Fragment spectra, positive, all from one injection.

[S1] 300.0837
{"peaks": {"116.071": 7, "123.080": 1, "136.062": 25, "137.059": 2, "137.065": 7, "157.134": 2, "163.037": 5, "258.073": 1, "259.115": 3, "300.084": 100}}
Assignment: The ion is C14H15NNaO5+. This ion alone may not settle the call. RT 1.1 min.

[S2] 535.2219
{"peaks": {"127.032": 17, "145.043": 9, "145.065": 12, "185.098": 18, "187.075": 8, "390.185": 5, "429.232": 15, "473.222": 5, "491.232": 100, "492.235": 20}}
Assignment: Ranked ion formulas (unconfirmed): C25H35N4O7S+, score 0.15. Mass differences fit CO2 to 491.232. RT 1.4 min.

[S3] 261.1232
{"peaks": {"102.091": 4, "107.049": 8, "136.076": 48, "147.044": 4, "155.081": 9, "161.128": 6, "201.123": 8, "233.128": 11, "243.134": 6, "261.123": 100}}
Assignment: Likely cyclo(tyrosyl-prolyl), O=C1NC(Cc2ccc(O)cc2)C(=O)N2CCCC12 or a close isomer (C14H16N2O3, [M+H]+). Likely class: Carboxylic acids and derivatives. RT 1.5 min.
Peak assignments: 102.091: C5H12NO+; 107.049: C7H7O+; 136.076: C8H10NO+; 147.044: C9H7O2+; 155.081: C7H11N2O2+; 233.128: C13H17N2O2+ (CO lost); 261.123: precursor
Chance of each structure for C14H16N2O3 [M+H]+: cyclo(tyrosyl-prolyl), O=C1NC(Cc2ccc(O)cc2)C(=O)N2CCCC12 (0.81); something else (0.19)

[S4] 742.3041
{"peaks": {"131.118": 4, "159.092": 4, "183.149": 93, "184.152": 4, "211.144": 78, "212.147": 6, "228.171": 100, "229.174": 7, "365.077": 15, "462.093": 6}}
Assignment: Unknown. RT 1.6 min.

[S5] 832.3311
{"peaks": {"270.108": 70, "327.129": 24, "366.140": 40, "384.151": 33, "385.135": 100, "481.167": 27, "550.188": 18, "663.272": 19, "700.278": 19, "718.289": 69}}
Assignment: No confident match or formula. RT 1.6 min.

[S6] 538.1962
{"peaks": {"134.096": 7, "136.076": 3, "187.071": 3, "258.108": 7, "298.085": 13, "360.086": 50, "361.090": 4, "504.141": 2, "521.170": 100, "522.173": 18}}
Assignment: Ranked ion formulas (unconfirmed): C31H28N3O6+, score 0.54. If C31H28N3O6+: assigned ions: 521.170 C31H25N2O6+, 360.086 C21H14NO5+, 298.085 C20H12NO2+, 258.108 C10H16N3O5+, 134.096 C9H12N+. Mass differences fit NH3 to 521.170. RT 1.7 min.

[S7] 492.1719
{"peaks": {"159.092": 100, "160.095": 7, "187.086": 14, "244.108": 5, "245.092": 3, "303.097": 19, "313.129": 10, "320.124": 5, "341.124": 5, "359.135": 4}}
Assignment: Ion formula probably C21H26N5O9+. Likely class: Polypeptides. RT 1.7 min.
Peak assignments: 159.092: C10H11N2+; 187.086: C11H11N2O+; 244.108: C13H14N3O2+; 303.097: C15H15N2O5+; 313.129: C16H17N4O3+; 320.124: C15H18N3O5+; 341.124: C17H17N4O4+

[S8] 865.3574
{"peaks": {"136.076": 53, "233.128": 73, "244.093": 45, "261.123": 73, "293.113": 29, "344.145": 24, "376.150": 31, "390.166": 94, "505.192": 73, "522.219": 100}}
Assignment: Low-mass fragments fit 136.076 C8H10NO+. RT 1.8 min.

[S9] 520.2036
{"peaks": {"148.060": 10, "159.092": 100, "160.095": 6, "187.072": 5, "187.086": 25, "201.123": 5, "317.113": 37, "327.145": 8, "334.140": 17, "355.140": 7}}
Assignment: Ion C23H30N5O9+, likely [M+H]+ of C23H29N5O9; structure open. RT 1.9 min.
Peak assignments: 148.060: C5H10NO4+; 159.092: C10H11N2+; 187.072: C7H11N2O4+; 187.086: C11H11N2O+; 201.123: C9H17N2O3+; 317.113: C16H17N2O5+; 327.145: C17H19N4O3+; 334.140: C16H20N3O5+; 355.140: C18H19N4O4+

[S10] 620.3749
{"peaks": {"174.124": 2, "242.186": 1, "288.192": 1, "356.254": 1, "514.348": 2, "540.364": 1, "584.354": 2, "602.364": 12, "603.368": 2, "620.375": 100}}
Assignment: Ion C29H54N3O11+, likely [M+H]+ of C29H53N3O11; structure open. RT 1.9 min.
Peak assignments: 174.124: C7H16N3O2+; 242.186: C12H24N3O2+; 288.192: C13H26N3O4+; 356.254: C18H34N3O4+; 514.348: C26H48N3O7+; 540.364: C28H50N3O7+ (CH4O4 lost); 584.354: C29H50N3O9+ (2 H2O lost); 602.364: C29H52N3O10+ (H2O lost); 620.375: precursor
Chance of each structure for C29H53N3O11 [M+H]+: NC(N)=NCCCC(O)CC(O)CC=CC(O)CC(O)CC=CC(O)CC(O)CC(O)CC=CC(O)CC(O)CC(=O)O (in silico) (0.19); something else (0.81)

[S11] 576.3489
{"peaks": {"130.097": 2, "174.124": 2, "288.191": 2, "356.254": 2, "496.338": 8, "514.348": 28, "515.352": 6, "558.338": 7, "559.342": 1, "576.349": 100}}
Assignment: Mass differences fit H2O to 558.338. Low-mass fragments fit 174.124 C7H16N3O2+, 130.097 C5H12N3O+. RT 2.0 min.

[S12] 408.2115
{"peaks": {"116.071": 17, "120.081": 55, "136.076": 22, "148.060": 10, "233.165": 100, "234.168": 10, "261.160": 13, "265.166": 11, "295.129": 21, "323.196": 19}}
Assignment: Tentatively Phe-Leu-Glu, CC(C)CC(NC(=O)C(N)Cc1ccccc1)C(=O)NC(CCC(=O)O)C(=O)O or a related isomer (C20H29N3O6, [M+H]+). Likely class: Polypeptides. RT 2.0 min.
Peak assignments: 116.071: C5H10NO2+; 120.081: C8H10N+; 136.076: C8H10NO+; 148.060: C5H10NO4+; 233.165: C14H21N2O+; 261.160: C15H21N2O2+; 295.129: C14H19N2O5+; 323.196: C17H27N2O4+ (C3H3NO2 lost)
Chance of each structure for C20H29N3O6 [M+H]+: Phe-Leu-Glu, CC(C)CC(NC(=O)C(N)Cc1ccccc1)C(=O)NC(CCC(=O)O)C(=O)O (0.29); Phe-Ile-Glu, CCC(C)C(NC(=O)C(N)Cc1ccccc1)C(=O)NC(CCC(=O)O)C(=O)O (0.11); Ile-Phe-Glu, CCC(C)C(N)C(=O)NC(Cc1ccccc1)C(=O)NC(CCC(=O)O)C(=O)O (0.03); something else (0.57)

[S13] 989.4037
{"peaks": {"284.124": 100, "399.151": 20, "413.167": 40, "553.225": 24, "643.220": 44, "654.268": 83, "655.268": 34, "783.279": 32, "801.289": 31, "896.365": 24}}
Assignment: Unknown. RT 2.0 min.

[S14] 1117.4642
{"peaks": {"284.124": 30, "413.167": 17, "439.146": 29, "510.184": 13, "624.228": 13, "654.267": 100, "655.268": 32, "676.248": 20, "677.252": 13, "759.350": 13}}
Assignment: Ion C48H66N14NaO16+, likely [2M+Na]+ of C24H33N7O8; structure open. This ion alone may not settle the call. RT 2.1 min.
Peak assignments: 284.124: C12H18N3O5+

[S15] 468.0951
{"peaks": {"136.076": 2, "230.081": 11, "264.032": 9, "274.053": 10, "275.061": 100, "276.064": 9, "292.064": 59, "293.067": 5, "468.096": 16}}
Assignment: Ranked ion formulas (unconfirmed): C20H22NO10S+, score 0.50. Mass differences fit C6H8O6 to 292.064. RT 2.1 min.

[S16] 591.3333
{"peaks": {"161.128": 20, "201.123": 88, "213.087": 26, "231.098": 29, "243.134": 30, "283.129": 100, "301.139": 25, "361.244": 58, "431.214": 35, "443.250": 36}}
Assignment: Ion C25H47N6O10+, likely [M+H]+ of C25H46N6O10; structure open. A better scan would help confirm this. RT 2.2 min.
Peak assignments: 161.128: C7H17N2O2+; 201.123: C9H17N2O3+; 213.087: C9H13N2O4+; 231.098: C9H15N2O5+; 243.134: C11H19N2O4+; 283.129: C13H19N2O5+; 301.139: C13H21N2O6+; 361.244: C16H33N4O5+; 431.214: C18H31N4O8+; 443.250: C20H35N4O7+

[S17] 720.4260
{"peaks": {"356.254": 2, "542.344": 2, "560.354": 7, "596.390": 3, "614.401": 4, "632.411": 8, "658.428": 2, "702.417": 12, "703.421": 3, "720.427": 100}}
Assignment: Ranked ion formulas (unconfirmed): C34H62N3O13+, score 0.19. Mass differences fit H2O to 702.417. RT 2.2 min.

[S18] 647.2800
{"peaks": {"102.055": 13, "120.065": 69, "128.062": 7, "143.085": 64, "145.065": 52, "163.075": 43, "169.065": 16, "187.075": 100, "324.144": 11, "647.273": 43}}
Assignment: Ion formula probably C31H40N6NaO8+. This ion alone may not settle the call. RT 2.2 min.
Peak assignments: 102.055: C4H8NO2+; 120.065: C4H10NO3+; 143.085: C11H11+; 145.065: C10H9O+; 163.075: C10H11O2+; 169.065: C12H9O+; 187.075: C12H11O2+; 647.273: precursor

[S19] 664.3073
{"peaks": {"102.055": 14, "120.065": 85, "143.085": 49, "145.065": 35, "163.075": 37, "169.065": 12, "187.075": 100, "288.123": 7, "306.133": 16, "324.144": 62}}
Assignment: Low-mass fragments fit 143.085 C11H11+, 120.065 C4H10NO3+, 102.055 C4H8NO2+. RT 2.2 min.

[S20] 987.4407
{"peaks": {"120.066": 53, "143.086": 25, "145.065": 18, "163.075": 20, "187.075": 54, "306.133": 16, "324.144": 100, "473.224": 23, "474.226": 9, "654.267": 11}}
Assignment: Low-mass fragments fit 143.086 C11H11+, 120.066 C4H10NO3+. RT 2.3 min.

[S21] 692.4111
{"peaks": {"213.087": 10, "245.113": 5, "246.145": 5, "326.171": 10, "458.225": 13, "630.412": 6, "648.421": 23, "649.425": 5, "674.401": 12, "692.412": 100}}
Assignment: Ranked ion formulas (unconfirmed): C36H58N3O10+, score 0.66. Top candidate: [M+H]+ of C36H57N3O10. If C36H58N3O10+: fragments: 674.401 C36H56N3O9+, 648.421 C35H58N3O8+, 630.412 C35H56N3O7+, 326.171 C15H24N3O5+, 246.145 C10H20N3O4+, 245.113 C10H17N2O5+, 213.087 C9H13N2O4+. Mass differences fit H2O to 674.401, CO2 to 648.421. RT 2.3 min.

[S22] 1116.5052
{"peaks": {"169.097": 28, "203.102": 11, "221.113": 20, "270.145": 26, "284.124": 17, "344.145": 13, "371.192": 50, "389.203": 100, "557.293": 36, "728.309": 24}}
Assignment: Low-mass fragments fit 169.097 C8H13N2O2+. RT 2.3 min.

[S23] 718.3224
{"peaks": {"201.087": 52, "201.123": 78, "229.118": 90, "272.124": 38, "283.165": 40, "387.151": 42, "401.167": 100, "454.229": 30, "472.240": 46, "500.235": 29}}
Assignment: Not annotated. RT 2.3 min.

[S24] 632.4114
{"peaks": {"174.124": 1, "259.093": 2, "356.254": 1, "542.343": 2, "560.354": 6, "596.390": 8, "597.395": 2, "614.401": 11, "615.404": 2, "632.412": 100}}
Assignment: Ranked ion formulas (unconfirmed): C31H58N3O10+, score 0.90. Top candidate: [M+H]+ of C31H57N3O10. If C31H58N3O10+: fragment formulas: 614.401 C31H56N3O9+, 596.390 C31H54N3O8+, 560.354 C27H50N3O9+, 542.343 C27H48N3O8+, 356.254 C18H34N3O4+, 259.093 C10H15N2O6+, 174.124 C7H16N3O2+. Mass differences fit H2O to 614.401, 2 H2O to 596.390. RT 2.3 min.

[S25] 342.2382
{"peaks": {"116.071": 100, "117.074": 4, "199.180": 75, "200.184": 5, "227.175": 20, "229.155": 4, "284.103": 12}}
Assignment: Tentatively Ile-Ile-Pro, CCC(C)C(N)C(=O)NC(C(=O)N1CCCC1C(=O)O)C(C)CC or a related isomer (C17H31N3O4, [M+H]+). RT 2.4 min.
Peak assignments: 116.071: C5H10NO2+; 199.180: C11H23N2O+; 227.175: C12H23N2O2+; 229.155: C11H21N2O3+
Chance of each structure for C17H31N3O4 [M+H]+: Ile-Ile-Pro, CCC(C)C(N)C(=O)NC(C(=O)N1CCCC1C(=O)O)C(C)CC (0.10); Ile-Leu-Pro, CCC(C)C(N)C(=O)NC(CC(C)C)C(=O)N1CCCC1C(=O)O (0.07); Leu-Leu-Pro, CC(C)CC(N)C(=O)NC(CC(C)C)C(=O)N1CCCC1C(=O)O (0.06); Leu-Ile-Pro, CCC(C)C(NC(=O)C(N)CC(C)C)C(=O)N1CCCC1C(=O)O (0.06); something else (0.71)

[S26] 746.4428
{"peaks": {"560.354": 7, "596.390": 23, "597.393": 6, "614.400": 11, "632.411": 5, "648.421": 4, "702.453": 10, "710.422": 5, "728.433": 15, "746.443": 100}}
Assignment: Mass differences fit H2O to 728.433, 2 H2O to 710.422, CO2 to 702.453, C5H8O4 to 614.400. RT 2.4 min.

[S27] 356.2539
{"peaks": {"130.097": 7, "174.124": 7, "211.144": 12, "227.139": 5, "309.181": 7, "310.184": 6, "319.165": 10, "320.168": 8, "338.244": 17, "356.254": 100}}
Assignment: Mass differences fit H2O to 338.244. Low-mass fragments fit 174.124 C7H16N3O2+, 130.097 C5H12N3O+. RT 2.4 min.

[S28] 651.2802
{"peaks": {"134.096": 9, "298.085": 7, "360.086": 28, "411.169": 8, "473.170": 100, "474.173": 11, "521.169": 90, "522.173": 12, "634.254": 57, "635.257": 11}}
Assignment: Ranked ion formulas (unconfirmed): C37H39N4O7+, score 0.61. If C37H39N4O7+: fragments: 634.254 C37H36N3O7+, 521.169 C31H25N2O6+, 473.170 C27H25N2O6+, 411.169 C26H23N2O3+, 360.086 C21H14NO5+, 298.085 C20H12NO2+, 134.096 C9H12N+. Mass differences fit NH3 to 634.254. RT 2.4 min.

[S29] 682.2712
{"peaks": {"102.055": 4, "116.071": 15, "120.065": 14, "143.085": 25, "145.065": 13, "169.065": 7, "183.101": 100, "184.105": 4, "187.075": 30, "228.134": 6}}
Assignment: Low-mass fragments fit 143.085 C11H11+, 120.065 C4H10NO3+, 116.071 C5H10NO2+. RT 2.5 min.

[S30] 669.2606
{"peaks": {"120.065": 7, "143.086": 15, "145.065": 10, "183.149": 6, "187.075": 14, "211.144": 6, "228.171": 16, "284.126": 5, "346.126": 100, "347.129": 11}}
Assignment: Ranked ion formulas (unconfirmed): C29H41N4O14+, score 0.19. Low-mass fragments fit 143.086 C11H11+, 120.065 C4H10NO3+. RT 2.5 min.

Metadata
Organism or sample type: Streptomyces sp.
Instrument: Q Exactive
Time: 14 days
Method: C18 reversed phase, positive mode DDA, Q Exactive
Extract: methanol
Material: culture extract
Medium: ISP-2 agar
Project: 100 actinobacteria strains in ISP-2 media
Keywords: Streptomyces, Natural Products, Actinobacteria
